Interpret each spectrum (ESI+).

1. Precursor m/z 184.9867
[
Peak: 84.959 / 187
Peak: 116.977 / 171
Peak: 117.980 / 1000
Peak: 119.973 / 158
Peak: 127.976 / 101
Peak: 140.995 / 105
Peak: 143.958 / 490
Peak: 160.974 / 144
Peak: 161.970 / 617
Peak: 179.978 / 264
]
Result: Reads as inorganic or metal-containing ion. tR 885 s.

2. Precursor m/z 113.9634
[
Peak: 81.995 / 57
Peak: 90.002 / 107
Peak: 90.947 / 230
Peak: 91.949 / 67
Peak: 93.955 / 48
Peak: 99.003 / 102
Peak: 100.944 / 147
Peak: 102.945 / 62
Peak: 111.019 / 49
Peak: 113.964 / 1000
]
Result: Likely iron adduct ion: FeC2H4NO+. tR 887 s.

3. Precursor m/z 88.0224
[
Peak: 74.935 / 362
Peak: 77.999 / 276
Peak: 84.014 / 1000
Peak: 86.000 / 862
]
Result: Best ion formula, uncertain: C3H6NS+. A better scan would help confirm this. tR 886 s.

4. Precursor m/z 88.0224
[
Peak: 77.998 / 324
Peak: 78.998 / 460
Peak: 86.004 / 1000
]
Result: Ion formula C3H6NS+; adduct and structure open. A better scan would help confirm this. tR 885 s.

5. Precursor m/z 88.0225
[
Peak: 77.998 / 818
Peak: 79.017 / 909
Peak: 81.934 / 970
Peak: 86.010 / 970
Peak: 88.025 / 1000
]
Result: Ion formula C3H6NS+; adduct and structure open. A better scan would help confirm this. tR 887 s.

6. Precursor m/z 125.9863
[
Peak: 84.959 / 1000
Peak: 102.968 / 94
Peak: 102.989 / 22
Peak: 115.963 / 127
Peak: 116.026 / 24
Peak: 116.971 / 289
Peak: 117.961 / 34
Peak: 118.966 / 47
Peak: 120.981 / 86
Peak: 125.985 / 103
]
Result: Reads as inorganic or metal-containing ion. tR 884 s.

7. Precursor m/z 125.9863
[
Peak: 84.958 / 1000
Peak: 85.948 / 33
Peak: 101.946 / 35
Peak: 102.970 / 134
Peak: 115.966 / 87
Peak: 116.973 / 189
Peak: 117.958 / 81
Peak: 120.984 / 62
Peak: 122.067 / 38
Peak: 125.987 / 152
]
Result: Reads as inorganic or metal-containing ion. tR 886 s.

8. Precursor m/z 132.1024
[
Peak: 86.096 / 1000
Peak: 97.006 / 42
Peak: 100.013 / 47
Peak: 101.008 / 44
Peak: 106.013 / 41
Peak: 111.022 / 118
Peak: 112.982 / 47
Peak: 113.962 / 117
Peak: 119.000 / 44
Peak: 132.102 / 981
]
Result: Tentatively Leucine, CC(C)CC(N)C(=O)O or a related isomer (C6H13NO2, [M+H]+). A better scan would help confirm this. tR 887 s.
Annotated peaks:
132.102 = C6H14NO2+ (precursor)
86.096 = C5H12N+ (loss of CH2O2)
Possible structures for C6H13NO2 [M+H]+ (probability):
Leucine, CC(C)CC(N)C(=O)O, p=0.50
Isoleucine, CCC(C)C(N)C(=O)O, p=0.05
something else, p=0.45

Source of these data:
Species: Mus musculus
Mass spectrometer: maXis
Method: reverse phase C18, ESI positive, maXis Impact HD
Material: feces
Health: obese no IgA
Antibiotics: none
Extract: ethanol-water (9:1)
Strain: C57Bl/6
Genotype: Iga knockout
Time: 11 months
Treatment: high-fat diet
Title: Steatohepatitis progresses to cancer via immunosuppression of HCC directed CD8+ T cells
